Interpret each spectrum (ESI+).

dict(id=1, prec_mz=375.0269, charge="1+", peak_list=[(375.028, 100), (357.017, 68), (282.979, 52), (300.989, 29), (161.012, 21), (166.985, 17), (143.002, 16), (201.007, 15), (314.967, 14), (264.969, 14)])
Reads as metal adduct ion. (p = 0.81). Retention 306 s.

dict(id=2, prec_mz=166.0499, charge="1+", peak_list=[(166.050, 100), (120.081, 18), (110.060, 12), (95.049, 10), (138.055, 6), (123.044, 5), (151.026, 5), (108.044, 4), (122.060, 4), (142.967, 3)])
Likely formula C8H7NO3 ([M+H]+, ion C8H8NO3+). (p = 0.88). Retention 305 s.
Peaks: 166.050 precursor; 151.026 C7H5NO3+•; 138.055 C7H8NO2+; 123.044 C7H7O2+; 122.060 C7H8NO+; 110.060 C6H8NO+; 108.044 C6H6NO+; 95.049 C6H7O+
Structure candidates for C8H7NO3 [M+H]+, most likely first: Coixol, COc1ccc2nc(O)oc2c1 46%; 5-methoxy-3H-1,3-benzoxazol-2-one, COc1ccc2oc(=O)[nH]c2c1 11%; other 43%

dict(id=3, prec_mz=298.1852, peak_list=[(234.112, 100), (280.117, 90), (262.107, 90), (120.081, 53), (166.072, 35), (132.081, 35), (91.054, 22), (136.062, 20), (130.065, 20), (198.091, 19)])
Tentative composition C12H28NO7+. The call may need more than this one scan. Some main peaks are unassigned, so the spectrum may be mixed. Retention 305 s.

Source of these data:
Sample origin: Solanum lycopersicum
MS platform: Q Exactive
Method: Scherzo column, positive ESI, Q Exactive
Material: Seedling
Extract: methanol-water (1:1)
Time: 48h
Dataset: Tomato Endophyte Positive Mode
Tags: Tomato, Endophyte
